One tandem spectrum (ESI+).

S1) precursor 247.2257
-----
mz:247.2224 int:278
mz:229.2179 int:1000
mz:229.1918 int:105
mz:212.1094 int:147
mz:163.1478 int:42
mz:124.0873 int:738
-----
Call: Tentative composition C14H31O3+. This scan alone may not settle the call. Confidence 0.86. Eluted at 7.0 min.
Annotated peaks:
- 229.2179 C14H29O2+ (H2O lost)
- 163.1478 C12H19+ (C2H12O3 lost)

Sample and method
Species: Homo sapiens
Mass spectrometer: maXis
Preparation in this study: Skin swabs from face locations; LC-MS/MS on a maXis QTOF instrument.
Run details: material: facial skin swab; treatment: Colgate facial cleanser; time: day 1, 24 hours after first use
Title: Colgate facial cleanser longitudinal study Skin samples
